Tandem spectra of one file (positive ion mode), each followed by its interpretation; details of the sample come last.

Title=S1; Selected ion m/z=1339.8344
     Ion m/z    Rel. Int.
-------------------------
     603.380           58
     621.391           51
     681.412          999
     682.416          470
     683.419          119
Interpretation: The ion is C84H116NaO12+. Much of the strong signal is not assigned to this ion. RT = 19.7 min

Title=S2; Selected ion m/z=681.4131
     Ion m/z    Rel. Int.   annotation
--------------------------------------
     109.101            7     C8H13+
     449.281            8 C31H38NaO+
     467.293           10
     509.302            8 C33H42NaO3+
     527.313           73 C33H44NaO4+
     528.316           22
     589.349           18 C35H50NaO6+
     590.352            6
     603.381           34 C40H52NaO3+
     604.384           13
     621.392           24 C40H54NaO4+
     622.394            9
     663.402           18 C42H56NaO5+
     664.404           11
     681.412          999  precursor
Interpretation: [M+Na]+ of C42H58O6, probably Fucoxanthin, CC(=O)OC1CC(C)(C)C(=C=CC(C)=CC=CC(C)=CC=CC=C(C)C=CC=C(C)C(=O)CC23OC2(C)CC(O)CC3(C)C)C(C)(O)C1. (p = 0.81). RT = 19.7 min.
Ranked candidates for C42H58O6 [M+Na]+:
- Fucoxanthin, CC(=O)OC1CC(C)(C)C(=C=CC(C)=CC=CC(C)=CC=CC=C(C)C=CC=C(C)C(=O)CC23OC2(C)CC(O)CC3(C)C)C(C)(O)C1 0.81
- CC(=O)OC1CC(C)(C)C2(C=CC(C)=CC=CC(C)=CC=CC=C(C)C=CC=C(C)C(=O)CC34OC3(C)CC(O)CC4(C)C)OC2(C)C1 0.03
- something else 0.16

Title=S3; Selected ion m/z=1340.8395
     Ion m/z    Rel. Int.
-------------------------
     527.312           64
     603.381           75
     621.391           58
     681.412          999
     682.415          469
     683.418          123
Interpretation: The ion is C84H116NaO12+. The selected precursor is its M+1 isotope peak. RT = 19.7 min

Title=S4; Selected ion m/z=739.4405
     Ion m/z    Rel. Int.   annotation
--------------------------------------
      79.055           13      C6H7+
      85.029           11    C4H5O2+
      91.055           18      C7H7+
      93.071           13      C7H9+
      97.029           13    C5H5O2+
     105.070           12      C8H9+
     107.086           12     C8H11+
     489.247           47
     490.251           15
     491.262           38 C25H40NaO8+
     681.414           22
     682.417           15
     739.441          999  precursor
Interpretation: Best ion formula, uncertain: C41H64NaO10+. This scan alone may not settle the call. (p = 0.75). RT = 19.8 min

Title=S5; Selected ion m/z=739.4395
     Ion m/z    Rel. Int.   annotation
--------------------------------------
     489.248           64
     491.262           38 C25H40NaO8+
     739.441          999  precursor
Interpretation: Best ion formula, uncertain: C41H64NaO10+. (p = 0.76). RT = 19.8 min

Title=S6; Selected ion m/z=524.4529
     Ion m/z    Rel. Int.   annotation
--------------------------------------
      71.086          134     C5H11+
      85.102           87     C6H13+
      89.060          999
     113.132           73     C8H17+
     127.148           72     C9H19+
     133.086          893
     169.195          119    C12H25+
     177.112          458
     213.221          146   C14H29O+
     221.139           84
     239.148           72  C10H23O6+
     257.248          310  C16H33O2+
     283.175          504  C12H27O7+
     284.179           86
     301.274          144
     451.363          768  C24H51O7+
     452.366          200
     524.454          162  precursor
Interpretation: C28H62NO7+; most likely C28H58O7 as [M+NH4]+. No structure assigned. (p = 0.96). RT = 19.9 min.
Ranked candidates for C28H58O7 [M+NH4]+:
- CCCCCCCCCCCCOCCOCCOCCOCCOCCOCCOC(C)(C)C (in silico) 0.12
- something else 0.88

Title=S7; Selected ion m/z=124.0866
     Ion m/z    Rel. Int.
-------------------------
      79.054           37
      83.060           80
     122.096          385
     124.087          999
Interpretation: C6H10N3+; most likely C6H9N3 as [M+H]+. No structure assigned. RT = 20.0 min

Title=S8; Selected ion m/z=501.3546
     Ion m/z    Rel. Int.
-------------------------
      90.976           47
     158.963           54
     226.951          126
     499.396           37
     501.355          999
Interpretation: Best ion formula, uncertain: C26H54KO6+. This ion alone may not settle the call. RT = 20.0 min

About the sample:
Source: Pseudo-nitzschia multistriata
Acquired on: Bruker Daltonics maXis series
Medium: artificial sea water
Material: cell pellet endo-metabolites
Title: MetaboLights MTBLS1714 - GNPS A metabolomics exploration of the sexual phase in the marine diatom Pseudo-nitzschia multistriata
